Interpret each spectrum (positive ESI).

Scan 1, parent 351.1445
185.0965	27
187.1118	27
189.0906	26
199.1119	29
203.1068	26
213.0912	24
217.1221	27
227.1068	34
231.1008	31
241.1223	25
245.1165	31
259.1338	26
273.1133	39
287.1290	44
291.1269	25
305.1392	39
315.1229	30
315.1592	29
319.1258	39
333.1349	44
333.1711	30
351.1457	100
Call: C18H23O7+; most likely C18H22O7 as [M+H]+. No structure assigned. It comes off at 5.3 min.
Peak assignments: 185.0965 C13H13O+; 187.1118 C13H15O+; 189.0906 C12H13O2+; 199.1119 C14H15O+; 203.1068 C13H15O2+; 213.0912 C14H13O2+; 217.1221 C14H17O2+; 227.1068 C15H15O2+; 231.1008 C14H15O3+; 241.1223 C16H17O2+; 245.1165 C15H17O3+; 259.1338 C16H19O3+; 273.1133 C16H17O4+; 305.1392 C17H21O5+; 315.1229 C18H19O5+; 351.1457 precursor

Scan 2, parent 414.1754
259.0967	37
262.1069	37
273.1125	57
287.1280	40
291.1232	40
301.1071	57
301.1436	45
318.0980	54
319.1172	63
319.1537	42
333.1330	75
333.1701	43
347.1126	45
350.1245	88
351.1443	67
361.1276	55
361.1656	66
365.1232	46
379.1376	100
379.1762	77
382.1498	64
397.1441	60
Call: Composition C19H28NO9+; not identified further. It comes off at 5.4 min.
Peak assignments: 262.1069 C14H16NO4+; 273.1125 C16H17O4+; 287.1280 C17H19O4+; 291.1232 C16H19O5+; 301.1071 C17H17O5+; 301.1436 C18H21O4+; 318.0980 C16H16NO6+; 319.1172 C17H19O6+; 319.1537 C18H23O5+; 333.1330 C18H21O6+; 347.1126 C18H19O7+; 350.1245 C17H20NO7+; 351.1443 C18H23O7+; 361.1276 C19H21O7+; 365.1232 C18H21O8+; 382.1498 C18H24NO8+

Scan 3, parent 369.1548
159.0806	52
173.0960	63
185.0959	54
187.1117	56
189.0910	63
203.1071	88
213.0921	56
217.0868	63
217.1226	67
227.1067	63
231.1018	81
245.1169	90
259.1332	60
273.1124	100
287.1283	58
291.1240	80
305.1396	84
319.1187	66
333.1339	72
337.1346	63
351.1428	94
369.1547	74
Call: C18H25O8+; most likely C18H24O8 as [M+H]+. No structure assigned. It comes off at 5.3 min.
Peak assignments: 159.0806 C11H11O+; 173.0960 C12H13O+; 185.0959 C13H13O+; 187.1117 C13H15O+; 189.0910 C12H13O2+; 203.1071 C13H15O2+; 217.0868 C13H13O3+; 217.1226 C14H17O2+; 227.1067 C15H15O2+; 231.1018 C14H15O3+; 245.1169 C15H17O3+; 259.1332 C16H19O3+; 273.1124 C16H17O4+; 287.1283 C17H19O4+; 319.1187 C17H19O6+; 333.1339 C18H21O6+; 369.1547 precursor

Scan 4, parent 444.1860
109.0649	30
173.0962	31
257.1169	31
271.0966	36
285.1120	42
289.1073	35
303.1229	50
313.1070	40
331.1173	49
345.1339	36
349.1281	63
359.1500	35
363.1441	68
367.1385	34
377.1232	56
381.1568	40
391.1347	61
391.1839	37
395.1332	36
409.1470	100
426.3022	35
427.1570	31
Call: Composition C20H30NO10+; not identified further. It comes off at 5.1 min.
Peak assignments: 109.0649 C7H9O+; 173.0962 C12H13O+; 285.1120 C17H17O4+; 303.1229 C17H19O5+; 313.1070 C18H17O5+; 331.1173 C18H19O6+; 345.1339 C19H21O6+; 349.1281 C18H21O7+; 363.1441 C19H23O7+; 367.1385 C18H23O8+; 377.1232 C19H21O8+; 391.1839 C17H29NO9+•; 395.1332 C19H23O9+

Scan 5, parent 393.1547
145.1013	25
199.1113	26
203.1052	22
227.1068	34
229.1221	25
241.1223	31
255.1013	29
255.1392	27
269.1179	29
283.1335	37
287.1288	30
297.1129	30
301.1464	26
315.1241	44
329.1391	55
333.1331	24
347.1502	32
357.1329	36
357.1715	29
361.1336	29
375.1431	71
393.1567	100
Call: C20H25O8+; most likely C20H24O8 as [M+H]+. No structure assigned. It comes off at 5.4 min.
Peak assignments: 145.1013 C11H13+; 199.1113 C14H15O+; 227.1068 C15H15O2+; 229.1221 C15H17O2+; 241.1223 C16H17O2+; 255.1013 C16H15O3+; 269.1179 C17H17O3+; 283.1335 C18H19O3+; 287.1288 C17H19O4+; 297.1129 C18H17O4+; 329.1391 C19H21O5+; 333.1331 C18H21O6+; 347.1502 C19H23O6+; 357.1329 C20H21O6+; 375.1431 C20H23O7+; 393.1567 precursor

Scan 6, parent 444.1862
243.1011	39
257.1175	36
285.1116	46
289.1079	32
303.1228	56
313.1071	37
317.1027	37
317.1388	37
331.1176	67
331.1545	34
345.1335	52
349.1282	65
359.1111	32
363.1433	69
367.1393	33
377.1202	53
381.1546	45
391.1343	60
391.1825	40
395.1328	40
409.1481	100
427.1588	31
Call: C20H30NO10+; most likely C20H26O10 as [M+NH4]+. No structure assigned. It comes off at 5.2 min.
Peak assignments: 243.1011 C15H15O3+; 285.1116 C17H17O4+; 303.1228 C17H19O5+; 313.1071 C18H17O5+; 317.1027 C17H17O6+; 317.1388 C18H21O5+; 331.1176 C18H19O6+; 331.1545 C19H23O5+; 345.1335 C19H21O6+; 349.1282 C18H21O7+; 363.1433 C19H23O7+; 367.1393 C18H23O8+; 381.1546 C19H25O8+; 395.1328 C19H23O9+; 427.1588 C20H27O10+

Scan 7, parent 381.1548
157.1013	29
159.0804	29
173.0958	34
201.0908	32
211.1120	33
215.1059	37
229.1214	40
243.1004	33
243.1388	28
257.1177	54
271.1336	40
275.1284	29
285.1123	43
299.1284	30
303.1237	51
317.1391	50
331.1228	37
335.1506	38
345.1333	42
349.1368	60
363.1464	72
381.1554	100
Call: C19H25O8+; most likely C19H24O8 as [M+H]+. No structure assigned. It comes off at 5.2 min.
Peak assignments: 157.1013 C12H13+; 159.0804 C11H11O+; 173.0958 C12H13O+; 201.0908 C13H13O2+; 211.1120 C15H15O+; 215.1059 C14H15O2+; 243.1388 C16H19O2+; 257.1177 C16H17O3+; 271.1336 C17H19O3+; 275.1284 C16H19O4+; 285.1123 C17H17O4+; 299.1284 C18H19O4+; 303.1237 C17H19O5+; 317.1391 C18H21O5+; 345.1333 C19H21O6+; 381.1554 precursor

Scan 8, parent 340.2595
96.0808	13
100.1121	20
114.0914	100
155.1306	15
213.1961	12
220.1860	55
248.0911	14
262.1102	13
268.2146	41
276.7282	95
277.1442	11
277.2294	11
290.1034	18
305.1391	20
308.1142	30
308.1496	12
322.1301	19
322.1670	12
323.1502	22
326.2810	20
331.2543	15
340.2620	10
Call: Tentative composition C18H34N3O3+. This scan alone may not settle the call. Much of the strong signal is not assigned to this ion. It comes off at 5.3 min.

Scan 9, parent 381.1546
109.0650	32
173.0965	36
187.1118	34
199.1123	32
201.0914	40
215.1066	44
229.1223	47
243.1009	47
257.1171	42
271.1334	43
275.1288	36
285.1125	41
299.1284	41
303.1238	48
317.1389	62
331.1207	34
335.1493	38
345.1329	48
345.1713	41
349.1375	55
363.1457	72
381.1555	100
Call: C19H25O8+; most likely C19H24O8 as [M+H]+. No structure assigned. It comes off at 5.3 min.
Peak assignments: 109.0650 C7H9O+; 173.0965 C12H13O+; 187.1118 C13H15O+; 199.1123 C14H15O+; 201.0914 C13H13O2+; 215.1066 C14H15O2+; 229.1223 C15H17O2+; 243.1009 C15H15O3+; 257.1171 C16H17O3+; 271.1334 C17H19O3+; 275.1288 C16H19O4+; 285.1125 C17H17O4+; 299.1284 C18H19O4+; 303.1238 C17H19O5+; 317.1389 C18H21O5+; 335.1493 C18H23O6+; 345.1329 C19H21O6+; 381.1555 precursor

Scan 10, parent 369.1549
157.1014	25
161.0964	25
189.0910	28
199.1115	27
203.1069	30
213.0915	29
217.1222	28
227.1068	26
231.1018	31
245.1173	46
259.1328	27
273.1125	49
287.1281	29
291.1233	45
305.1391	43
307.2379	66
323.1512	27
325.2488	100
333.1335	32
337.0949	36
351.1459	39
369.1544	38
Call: Tentative composition C18H25O8+. It comes off at 5.2 min.
Peak assignments: 157.1014 C12H13+; 161.0964 C11H13O+; 189.0910 C12H13O2+; 199.1115 C14H15O+; 203.1069 C13H15O2+; 217.1222 C14H17O2+; 227.1068 C15H15O2+; 231.1018 C14H15O3+; 245.1173 C15H17O3+; 259.1328 C16H19O3+; 273.1125 C16H17O4+; 287.1281 C17H19O4+; 291.1233 C16H19O5+; 305.1391 C17H21O5+; 333.1335 C18H21O6+; 369.1544 precursor

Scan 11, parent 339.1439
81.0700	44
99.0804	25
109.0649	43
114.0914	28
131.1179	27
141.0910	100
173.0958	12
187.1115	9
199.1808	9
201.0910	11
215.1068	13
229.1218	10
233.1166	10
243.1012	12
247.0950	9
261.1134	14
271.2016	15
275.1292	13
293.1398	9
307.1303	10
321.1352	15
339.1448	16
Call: C17H23O7+; most likely C17H22O7 as [M+H]+. No structure assigned. It comes off at 5.2 min.
Peak assignments: 81.0700 C6H9+; 99.0804 C6H11O+; 109.0649 C7H9O+; 141.0910 C8H13O2+; 173.0958 C12H13O+; 187.1115 C13H15O+; 201.0910 C13H13O2+; 215.1068 C14H15O2+; 229.1218 C15H17O2+; 233.1166 C14H17O3+; 243.1012 C15H15O3+; 339.1448 precursor

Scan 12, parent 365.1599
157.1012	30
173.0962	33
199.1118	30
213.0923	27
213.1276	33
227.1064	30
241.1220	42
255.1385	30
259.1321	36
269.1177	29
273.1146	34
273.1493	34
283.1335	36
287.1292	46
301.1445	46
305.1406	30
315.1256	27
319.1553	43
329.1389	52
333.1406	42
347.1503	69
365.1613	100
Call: C19H25O7+; most likely C19H24O7 as [M+H]+. No structure assigned. It comes off at 5.4 min.
Peak assignments: 157.1012 C12H13+; 173.0962 C12H13O+; 199.1118 C14H15O+; 213.1276 C15H17O+; 227.1064 C15H15O2+; 241.1220 C16H17O2+; 255.1385 C17H19O2+; 259.1321 C16H19O3+; 269.1177 C17H17O3+; 273.1493 C17H21O3+; 283.1335 C18H19O3+; 301.1445 C18H21O4+; 329.1389 C19H21O5+; 365.1613 precursor

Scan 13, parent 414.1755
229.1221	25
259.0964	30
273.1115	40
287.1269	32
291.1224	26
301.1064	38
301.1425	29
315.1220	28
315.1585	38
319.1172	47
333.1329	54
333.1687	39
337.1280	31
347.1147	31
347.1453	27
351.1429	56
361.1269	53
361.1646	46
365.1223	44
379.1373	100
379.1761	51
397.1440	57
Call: Composition C19H28NO9+; not identified further. It comes off at 5.3 min.
Peak assignments: 229.1221 C15H17O2+; 273.1115 C16H17O4+; 291.1224 C16H19O5+; 301.1064 C17H17O5+; 315.1220 C18H19O5+; 319.1172 C17H19O6+; 333.1329 C18H21O6+; 337.1280 C17H21O7+; 351.1429 C18H23O7+; 365.1223 C18H21O8+

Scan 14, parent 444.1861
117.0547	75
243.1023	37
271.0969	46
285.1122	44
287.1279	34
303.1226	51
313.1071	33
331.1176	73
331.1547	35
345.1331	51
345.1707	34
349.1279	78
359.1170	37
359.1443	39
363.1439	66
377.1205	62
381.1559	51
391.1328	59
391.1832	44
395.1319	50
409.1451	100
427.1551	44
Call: Tentative composition C20H30NO10+. It comes off at 5.4 min.
Peak assignments: 117.0547 C5H9O3+; 243.1023 C15H15O3+; 285.1122 C17H17O4+; 287.1279 C17H19O4+; 303.1226 C17H19O5+; 313.1071 C18H17O5+; 331.1176 C18H19O6+; 331.1547 C19H23O5+; 345.1331 C19H21O6+; 349.1279 C18H21O7+; 363.1439 C19H23O7+; 391.1832 C17H29NO9+•

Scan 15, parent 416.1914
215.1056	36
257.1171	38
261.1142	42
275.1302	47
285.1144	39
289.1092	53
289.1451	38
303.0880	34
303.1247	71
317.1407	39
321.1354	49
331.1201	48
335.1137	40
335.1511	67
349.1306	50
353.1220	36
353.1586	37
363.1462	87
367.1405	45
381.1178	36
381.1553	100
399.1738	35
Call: Composition C19H30NO9+; not identified further. Another ion of the same compound would help confirm this. It comes off at 5.1 min.

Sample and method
Source given for the study: environmental samples
MS platform: Q Exactive
Preparation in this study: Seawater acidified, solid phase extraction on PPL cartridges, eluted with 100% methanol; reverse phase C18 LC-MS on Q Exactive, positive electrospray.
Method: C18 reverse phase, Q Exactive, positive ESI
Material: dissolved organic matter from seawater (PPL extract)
Extract: solid phase extraction (PPL), methanol
Dataset: Lab ETNP 2017 and 2018
